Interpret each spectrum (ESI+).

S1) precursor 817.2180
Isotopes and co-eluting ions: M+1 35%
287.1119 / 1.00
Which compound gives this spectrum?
Ion formula probably C38H41O20+. This scan alone may not settle the call. RT 2175 s. CE 35.
Assigned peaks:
287.1119 C13H19O7+
Ranked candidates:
COc1cc(C=CC(=O)OCC2OC(OCC3OC(Oc4cc5c(O)cc(O)cc5[o+]c4-c4ccc(O)c(O)c4)C(O)C(O)C3O)C(O)C(O)C2O)cc(OC)c1O as [M]+ (0.17)
COc1cc(C=CC(=O)OCC2OC(Oc3ccc(-c4oc5cc(O)cc(O)c5c(=O)c4OC4OC(CO)C(O)C(O)C4O)cc3)C(O)C(O)C2O)cc(OC)c1O as [M+H]+ (0.06)
COc1cc(C=CC(=O)OCC2OC(OC3C(Oc4c(-c5ccc(O)cc5)oc5cc(O)cc(O)c5c4=O)OC(CO)C(O)C3O)C(O)C(O)C2O)cc(OC)c1O as [M+H]+ (0.03)
Alatanin 1, COc1cc(C=CC(=O)OC2C(COC3OC(CO)C(O)C(O)C3O)OC(Oc3cc4c(O)cc(O)cc4[o+]c3-c3ccc(O)c(O)c3)C(O)C2O)cc(OC)c1O as [M]+ (0.03)
COc1cc(C=CC(=O)OC2C(CO)OC(OCC3OC(Oc4cc5c(O)cc(O)cc5[o+]c4-c4ccc(O)c(O)c4)C(O)C(O)C3O)C(O)C2O)cc(OC)c1O as [M]+ (0.03)
something else (0.68)

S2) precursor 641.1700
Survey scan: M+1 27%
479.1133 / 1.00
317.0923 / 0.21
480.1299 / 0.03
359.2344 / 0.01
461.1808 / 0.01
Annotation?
Ion formula probably C28H33O17+. This scan alone may not settle the call. Some main peaks are unassigned, so the spectrum may be mixed. RT 2184 s. CE 35.

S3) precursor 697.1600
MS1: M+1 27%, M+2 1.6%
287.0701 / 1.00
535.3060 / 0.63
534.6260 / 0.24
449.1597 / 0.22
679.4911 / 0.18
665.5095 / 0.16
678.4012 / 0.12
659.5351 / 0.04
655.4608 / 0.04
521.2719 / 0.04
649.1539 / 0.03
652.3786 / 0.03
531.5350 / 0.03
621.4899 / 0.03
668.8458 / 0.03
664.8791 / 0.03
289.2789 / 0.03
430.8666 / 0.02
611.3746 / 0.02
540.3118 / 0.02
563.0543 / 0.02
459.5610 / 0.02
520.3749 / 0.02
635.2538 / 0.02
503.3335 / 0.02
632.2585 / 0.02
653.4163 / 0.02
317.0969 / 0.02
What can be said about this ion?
Ion formula probably C30H33O19+. This scan alone may not settle the call. Some main peaks are unassigned, so the spectrum may be mixed. RT 2321 s. CE 35.

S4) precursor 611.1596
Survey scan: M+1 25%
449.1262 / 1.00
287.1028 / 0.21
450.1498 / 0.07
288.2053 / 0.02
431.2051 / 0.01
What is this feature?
The ion is C27H31O16+. This scan alone may not settle the call. RT 2157 s. CE 35.

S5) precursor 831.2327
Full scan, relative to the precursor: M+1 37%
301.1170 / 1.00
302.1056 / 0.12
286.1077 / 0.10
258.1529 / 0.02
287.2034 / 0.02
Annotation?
Ion formula probably C39H43O20+. This scan alone may not settle the call. Some main peaks are unassigned, so the spectrum may be mixed. RT 2262 s. CE 35.

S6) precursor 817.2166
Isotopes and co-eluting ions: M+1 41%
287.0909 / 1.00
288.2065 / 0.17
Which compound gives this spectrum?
Ion formula probably C38H41O20+. Likely class: Tannins. RT 2183 s. CE 35.
Assigned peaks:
287.0909 C16H15O5+

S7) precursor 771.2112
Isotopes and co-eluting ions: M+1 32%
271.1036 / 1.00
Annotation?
Ion formula probably C37H39O18+. This scan alone may not settle the call. RT 2283 s. CE 35.
Assigned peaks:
271.1036 C9H19O9+
Ranked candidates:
CC(=O)OCC1OC(Oc2cc(O)c3c(=O)c(-c4ccc(O)cc4)coc3c2)C=CC1OC1OC(COC(C)=O)C(OC(C)=O)C(OC(C)=O)C1OC(C)=O as [M+H]+ (0.11)
Pelargonidin 3-(6''-ferulylglucoside)-5-glucoside, COc1cc(C=CC(=O)OCC2OC(Oc3cc4c(OC5OC(CO)C(O)C(O)C5O)cc(O)cc4[o+]c3-c3ccc(O)cc3)C(O)C(O)C2O)ccc1O as [M]+ (0.03)
COc1cc(C=CC(=O)OCC2OC(Oc3cc(O)cc4[o+]c(-c5ccc(O)cc5)c(OC5OC(CO)C(O)C(O)C5O)cc34)C(O)C(O)C2O)ccc1O as [M]+ (0.03)
something else (0.83)

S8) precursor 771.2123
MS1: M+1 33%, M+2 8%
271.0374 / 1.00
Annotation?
Ion formula probably C37H39O18+. This scan alone may not settle the call. RT 2281 s. CE 35.

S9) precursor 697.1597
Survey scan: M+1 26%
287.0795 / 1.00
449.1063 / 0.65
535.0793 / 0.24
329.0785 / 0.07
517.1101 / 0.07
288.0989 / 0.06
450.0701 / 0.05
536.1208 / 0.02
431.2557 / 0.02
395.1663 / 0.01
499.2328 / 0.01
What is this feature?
The ion is C30H33O19+. This scan alone may not settle the call. Some main peaks are unassigned, so the spectrum may be mixed. RT 2247 s. CE 35.

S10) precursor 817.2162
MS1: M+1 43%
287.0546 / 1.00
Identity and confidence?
Ion formula probably C38H41O20+. This scan alone may not settle the call. RT 2173 s. CE 35.
Assigned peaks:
287.0546 C15H11O6+
Ranked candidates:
COc1cc(C=CC(=O)OCC2OC(OCC3OC(Oc4cc5c(O)cc(O)cc5[o+]c4-c4ccc(O)c(O)c4)C(O)C(O)C3O)C(O)C(O)C2O)cc(OC)c1O as [M]+ (0.17)
COc1cc(C=CC(=O)OCC2OC(Oc3ccc(-c4oc5cc(O)cc(O)c5c(=O)c4OC4OC(CO)C(O)C(O)C4O)cc3)C(O)C(O)C2O)cc(OC)c1O as [M+H]+ (0.06)
COc1cc(C=CC(=O)OCC2OC(OC3C(Oc4c(-c5ccc(O)cc5)oc5cc(O)cc(O)c5c4=O)OC(CO)C(O)C3O)C(O)C(O)C2O)cc(OC)c1O as [M+H]+ (0.03)
Alatanin 1, COc1cc(C=CC(=O)OC2C(COC3OC(CO)C(O)C(O)C3O)OC(Oc3cc4c(O)cc(O)cc4[o+]c3-c3ccc(O)c(O)c3)C(O)C2O)cc(OC)c1O as [M]+ (0.03)
COc1cc(C=CC(=O)OC2C(CO)OC(OCC3OC(Oc4cc5c(O)cc(O)cc5[o+]c4-c4ccc(O)c(O)c4)C(O)C(O)C3O)C(O)C2O)cc(OC)c1O as [M]+ (0.03)
something else (0.68)

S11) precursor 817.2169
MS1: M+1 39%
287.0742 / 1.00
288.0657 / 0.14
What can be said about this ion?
Ion formula probably C38H41O20+. This scan alone may not settle the call. RT 2181 s. CE 35.

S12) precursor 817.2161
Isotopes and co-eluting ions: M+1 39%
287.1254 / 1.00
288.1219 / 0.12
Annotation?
Ion formula probably C38H41O20+. This scan alone may not settle the call. RT 2179 s. CE 35.

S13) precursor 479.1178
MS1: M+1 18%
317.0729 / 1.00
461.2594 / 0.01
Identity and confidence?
Ion formula probably C22H23O12+. RT 2192 s. CE 35.

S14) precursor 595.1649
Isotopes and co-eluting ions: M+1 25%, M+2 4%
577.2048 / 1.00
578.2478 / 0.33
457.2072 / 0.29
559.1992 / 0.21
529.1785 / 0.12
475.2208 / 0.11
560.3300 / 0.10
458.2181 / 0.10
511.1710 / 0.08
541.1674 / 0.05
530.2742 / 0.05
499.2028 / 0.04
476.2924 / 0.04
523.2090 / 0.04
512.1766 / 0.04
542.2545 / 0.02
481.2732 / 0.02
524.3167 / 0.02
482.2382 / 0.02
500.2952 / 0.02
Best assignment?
Ion formula probably C27H31O15+. This scan alone may not settle the call. Some main peaks are unassigned, so the spectrum may be mixed. RT 2197 s. CE 35.

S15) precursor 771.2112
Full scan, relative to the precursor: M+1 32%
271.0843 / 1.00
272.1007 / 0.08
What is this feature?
Ion formula probably C37H39O18+. This scan alone may not settle the call. Some main peaks are unassigned, so the spectrum may be mixed. RT 2284 s. CE 35.

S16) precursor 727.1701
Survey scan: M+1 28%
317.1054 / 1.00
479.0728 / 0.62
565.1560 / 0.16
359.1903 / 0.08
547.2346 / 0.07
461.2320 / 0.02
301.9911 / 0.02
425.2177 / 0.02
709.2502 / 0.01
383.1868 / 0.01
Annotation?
Ranked ion formulas (unconfirmed): C35H37O13P2+, score 0.09. RT 2293 s. CE 35.

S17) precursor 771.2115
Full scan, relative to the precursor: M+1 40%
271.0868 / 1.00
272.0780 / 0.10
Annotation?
Ion formula probably C37H39O18+. This scan alone may not settle the call. Some main peaks are unassigned, so the spectrum may be mixed. RT 2285 s. CE 35.

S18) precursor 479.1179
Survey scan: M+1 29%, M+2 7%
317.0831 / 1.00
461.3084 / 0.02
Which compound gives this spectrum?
Ion formula probably C22H23O12+. May be an in-source fragment. RT 2190 s. CE 35.

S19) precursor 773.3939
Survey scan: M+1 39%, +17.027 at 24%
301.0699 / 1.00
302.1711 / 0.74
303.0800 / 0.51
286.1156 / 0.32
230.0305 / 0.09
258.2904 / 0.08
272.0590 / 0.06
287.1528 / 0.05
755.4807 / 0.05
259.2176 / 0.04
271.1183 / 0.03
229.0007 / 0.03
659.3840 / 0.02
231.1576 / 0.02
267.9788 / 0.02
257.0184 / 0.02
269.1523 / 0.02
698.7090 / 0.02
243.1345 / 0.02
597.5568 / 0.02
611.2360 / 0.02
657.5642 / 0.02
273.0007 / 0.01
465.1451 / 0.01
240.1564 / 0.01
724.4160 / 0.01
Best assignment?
Ion formula probably C38H61O16+. This scan alone may not settle the call. RT 2328 s. CE 35.
Assigned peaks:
301.0699 C16H13O6+

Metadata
Listed for the study as a whole: Petroselinum crispum, blank sample
Instrument: LTQ-FT (Thermo Fisher Scientific)
Sample: organism: Petroselinum crispum; treatment: cultivation shelf grown; tissue: shoot; cultivar: Paramount
Dataset: LC-MS analysis of parsley
Accession: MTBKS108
